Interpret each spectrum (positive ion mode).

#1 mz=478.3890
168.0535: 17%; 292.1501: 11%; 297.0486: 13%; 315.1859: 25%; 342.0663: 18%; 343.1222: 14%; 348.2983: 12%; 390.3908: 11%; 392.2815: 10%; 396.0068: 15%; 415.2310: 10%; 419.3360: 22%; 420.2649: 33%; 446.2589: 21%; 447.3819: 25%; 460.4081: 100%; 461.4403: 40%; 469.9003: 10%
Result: Ion formula probably C29H52NO4+. Much of the strong signal is not assigned to this ion. Observed at 5097 s.

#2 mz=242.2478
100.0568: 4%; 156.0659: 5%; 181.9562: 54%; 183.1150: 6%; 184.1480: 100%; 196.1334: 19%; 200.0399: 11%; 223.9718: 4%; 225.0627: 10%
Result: Ion formula probably C15H32NO+. Much of the strong signal is not assigned to this ion. Observed at 5098 s.

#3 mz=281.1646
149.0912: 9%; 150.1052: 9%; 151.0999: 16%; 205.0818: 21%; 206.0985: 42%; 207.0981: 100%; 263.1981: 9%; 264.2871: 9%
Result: Ion formula probably C18H21N2O+. This scan alone may not settle the call. Much of the strong signal is not assigned to this ion. Observed at 5104 s.

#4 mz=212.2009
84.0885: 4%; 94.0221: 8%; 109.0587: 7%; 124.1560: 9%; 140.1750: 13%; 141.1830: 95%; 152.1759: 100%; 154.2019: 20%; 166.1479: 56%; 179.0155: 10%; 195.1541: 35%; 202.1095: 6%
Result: Ion formula probably C13H26NO+. Much of the strong signal is not assigned to this ion. Observed at 5112 s.

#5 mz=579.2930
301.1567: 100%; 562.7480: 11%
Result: Ion formula probably C32H44NaO8+. Confidence 0.52. Observed at 5113 s.
Peaks: m/z 301.1567 C20H22NaO+

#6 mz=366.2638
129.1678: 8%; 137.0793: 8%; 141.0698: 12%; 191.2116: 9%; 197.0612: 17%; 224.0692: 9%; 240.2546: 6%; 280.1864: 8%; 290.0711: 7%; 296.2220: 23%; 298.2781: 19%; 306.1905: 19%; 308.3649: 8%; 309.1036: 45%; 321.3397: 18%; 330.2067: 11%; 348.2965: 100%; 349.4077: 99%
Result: Ion formula probably C21H36NO4+. This scan alone may not settle the call. Much of the strong signal is not assigned to this ion. Observed at 5119 s.

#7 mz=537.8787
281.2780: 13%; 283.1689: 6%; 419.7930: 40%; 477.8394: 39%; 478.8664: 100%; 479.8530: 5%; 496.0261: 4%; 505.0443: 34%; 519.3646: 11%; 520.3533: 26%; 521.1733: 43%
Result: Reads as inorganic or metal-containing ion. This scan alone may not settle the call. Confidence 0.78. Observed at 5121 s.

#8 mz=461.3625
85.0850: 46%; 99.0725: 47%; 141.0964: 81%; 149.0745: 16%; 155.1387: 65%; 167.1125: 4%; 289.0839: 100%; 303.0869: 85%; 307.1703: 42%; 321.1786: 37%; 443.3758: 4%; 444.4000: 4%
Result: Ion formula probably C29H49O4+. Another ion of the same compound would help confirm this. Much of the strong signal is not assigned to this ion. Observed at 5127 s.

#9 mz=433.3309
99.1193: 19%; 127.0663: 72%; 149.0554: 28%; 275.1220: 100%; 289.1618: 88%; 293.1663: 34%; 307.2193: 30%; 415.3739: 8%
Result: Ion formula probably C27H45O4+. This scan alone may not settle the call. Much of the strong signal is not assigned to this ion. Observed at 5128 s.

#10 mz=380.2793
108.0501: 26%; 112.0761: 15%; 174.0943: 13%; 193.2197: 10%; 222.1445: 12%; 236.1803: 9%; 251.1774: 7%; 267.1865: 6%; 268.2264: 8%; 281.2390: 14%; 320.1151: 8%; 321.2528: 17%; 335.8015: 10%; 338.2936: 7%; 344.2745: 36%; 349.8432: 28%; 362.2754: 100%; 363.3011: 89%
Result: Ion formula probably C22H38NO4+. Much of the strong signal is not assigned to this ion. Observed at 5136 s.

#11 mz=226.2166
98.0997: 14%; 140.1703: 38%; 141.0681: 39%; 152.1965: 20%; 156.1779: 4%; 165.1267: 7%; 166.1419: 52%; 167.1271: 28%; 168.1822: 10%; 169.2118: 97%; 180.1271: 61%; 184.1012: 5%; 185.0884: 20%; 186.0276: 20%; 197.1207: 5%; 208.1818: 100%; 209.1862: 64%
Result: Ion formula probably C14H28NO+. Much of the strong signal is not assigned to this ion. Observed at 5137 s.

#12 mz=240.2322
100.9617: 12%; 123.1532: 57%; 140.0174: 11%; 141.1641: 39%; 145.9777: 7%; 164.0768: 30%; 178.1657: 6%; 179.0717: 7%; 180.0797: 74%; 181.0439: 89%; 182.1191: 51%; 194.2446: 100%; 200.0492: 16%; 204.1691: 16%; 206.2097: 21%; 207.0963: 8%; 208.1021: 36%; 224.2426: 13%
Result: Ion formula probably C15H30NO+. This scan alone may not settle the call. Much of the strong signal is not assigned to this ion. Observed at 5138 s.

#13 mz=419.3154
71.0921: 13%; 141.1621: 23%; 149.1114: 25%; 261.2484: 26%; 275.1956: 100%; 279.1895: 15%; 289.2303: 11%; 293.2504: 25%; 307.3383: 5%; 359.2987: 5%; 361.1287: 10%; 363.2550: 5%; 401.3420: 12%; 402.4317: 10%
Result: Ion formula probably C26H43O4+. Much of the strong signal is not assigned to this ion. Observed at 5148 s.

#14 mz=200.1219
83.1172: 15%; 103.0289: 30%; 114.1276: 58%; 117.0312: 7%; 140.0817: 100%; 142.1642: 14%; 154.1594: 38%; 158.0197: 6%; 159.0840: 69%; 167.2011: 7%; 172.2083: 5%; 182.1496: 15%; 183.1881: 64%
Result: Low-mass fragments fit 114.1276 C7H16N+. Observed at 5155 s.

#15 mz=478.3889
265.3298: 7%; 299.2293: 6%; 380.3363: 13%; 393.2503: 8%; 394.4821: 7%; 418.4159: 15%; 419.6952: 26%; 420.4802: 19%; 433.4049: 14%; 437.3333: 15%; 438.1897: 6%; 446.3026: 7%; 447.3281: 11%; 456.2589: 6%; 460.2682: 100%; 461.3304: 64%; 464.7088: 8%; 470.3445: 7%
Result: Ion formula probably C29H52NO4+. Much of the strong signal is not assigned to this ion. Observed at 5160 s.

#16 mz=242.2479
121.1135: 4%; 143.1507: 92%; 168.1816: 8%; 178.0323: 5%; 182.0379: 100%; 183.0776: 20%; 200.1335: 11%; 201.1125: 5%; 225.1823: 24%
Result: Ion formula probably C15H32NO+. This scan alone may not settle the call. Much of the strong signal is not assigned to this ion. Observed at 5161 s.

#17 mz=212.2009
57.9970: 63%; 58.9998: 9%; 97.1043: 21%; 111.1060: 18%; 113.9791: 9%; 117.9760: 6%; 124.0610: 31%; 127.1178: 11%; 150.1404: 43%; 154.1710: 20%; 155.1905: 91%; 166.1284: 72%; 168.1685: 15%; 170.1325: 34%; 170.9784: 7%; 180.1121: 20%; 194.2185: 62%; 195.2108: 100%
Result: Ion formula probably C13H26NO+. Much of the strong signal is not assigned to this ion. Observed at 5175 s.

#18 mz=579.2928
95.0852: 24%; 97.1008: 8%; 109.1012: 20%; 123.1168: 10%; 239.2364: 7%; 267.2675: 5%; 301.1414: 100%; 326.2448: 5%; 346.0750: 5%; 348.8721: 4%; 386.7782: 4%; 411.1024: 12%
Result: Ion formula probably C32H44NaO8+. Confidence 0.59. Observed at 5175 s.
Peaks: m/z 95.0852 C7H11+; m/z 97.1008 C7H13+; m/z 109.1012 C8H13+; m/z 123.1168 C9H15+; m/z 239.2364 C16H31O+; m/z 267.2675 C18H35O+; m/z 301.1414 C16H22NaO4+

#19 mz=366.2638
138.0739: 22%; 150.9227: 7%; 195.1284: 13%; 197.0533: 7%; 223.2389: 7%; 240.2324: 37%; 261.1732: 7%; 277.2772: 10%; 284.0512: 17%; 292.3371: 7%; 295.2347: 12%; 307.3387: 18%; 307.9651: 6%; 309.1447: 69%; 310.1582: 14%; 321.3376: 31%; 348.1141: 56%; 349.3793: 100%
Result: Ion formula probably C21H36NO4+. Much of the strong signal is not assigned to this ion. Observed at 5183 s.

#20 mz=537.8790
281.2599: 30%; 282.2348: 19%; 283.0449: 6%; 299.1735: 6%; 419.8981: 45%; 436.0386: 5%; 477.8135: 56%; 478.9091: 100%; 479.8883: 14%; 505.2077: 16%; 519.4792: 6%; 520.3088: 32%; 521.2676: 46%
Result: Reads as inorganic or metal-containing ion. This scan alone may not settle the call. Confidence 0.78. Observed at 5184 s.

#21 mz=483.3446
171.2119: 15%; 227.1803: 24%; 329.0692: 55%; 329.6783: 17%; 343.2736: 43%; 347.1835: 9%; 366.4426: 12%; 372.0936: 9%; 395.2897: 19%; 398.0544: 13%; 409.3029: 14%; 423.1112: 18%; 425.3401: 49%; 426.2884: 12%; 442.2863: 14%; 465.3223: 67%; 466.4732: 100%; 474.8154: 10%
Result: The ion is C29H48NaO4+. This scan alone may not settle the call. Observed at 5186 s.

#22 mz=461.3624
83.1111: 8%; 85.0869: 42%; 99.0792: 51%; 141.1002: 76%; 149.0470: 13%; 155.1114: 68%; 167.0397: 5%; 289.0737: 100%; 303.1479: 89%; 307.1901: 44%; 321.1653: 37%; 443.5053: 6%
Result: Ion formula probably C29H49O4+. Another ion of the same compound would help confirm this. Much of the strong signal is not assigned to this ion. Observed at 5190 s.

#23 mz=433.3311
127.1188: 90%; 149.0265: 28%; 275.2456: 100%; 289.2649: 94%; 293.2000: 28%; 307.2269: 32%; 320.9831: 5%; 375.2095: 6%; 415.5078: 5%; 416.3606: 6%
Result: Ion formula probably C27H45O4+. This scan alone may not settle the call. Much of the strong signal is not assigned to this ion. Observed at 5191 s.

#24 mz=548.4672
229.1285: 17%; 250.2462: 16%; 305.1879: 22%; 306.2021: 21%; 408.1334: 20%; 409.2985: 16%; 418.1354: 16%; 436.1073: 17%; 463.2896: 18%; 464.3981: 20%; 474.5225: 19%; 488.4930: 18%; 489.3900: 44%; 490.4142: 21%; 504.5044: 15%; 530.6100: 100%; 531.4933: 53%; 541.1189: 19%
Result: Ion formula probably C34H62NO4+. This scan alone may not settle the call. Much of the strong signal is not assigned to this ion. Observed at 5193 s.

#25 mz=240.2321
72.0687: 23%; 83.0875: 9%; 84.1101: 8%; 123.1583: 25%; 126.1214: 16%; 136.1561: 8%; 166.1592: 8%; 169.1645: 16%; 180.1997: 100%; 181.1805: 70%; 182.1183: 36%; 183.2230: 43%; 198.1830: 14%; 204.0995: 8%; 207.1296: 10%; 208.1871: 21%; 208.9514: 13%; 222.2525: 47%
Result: Ion formula probably C15H30NO+. This scan alone may not settle the call. Much of the strong signal is not assigned to this ion. Observed at 5200 s.

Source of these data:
Organism: Homo sapiens
MS platform: LTQ Orbitrap Velos
Extract: MPLEx chloroform phase (lipids)
Treatment: mock infection
Material: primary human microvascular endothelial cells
Time: 0 h
Method: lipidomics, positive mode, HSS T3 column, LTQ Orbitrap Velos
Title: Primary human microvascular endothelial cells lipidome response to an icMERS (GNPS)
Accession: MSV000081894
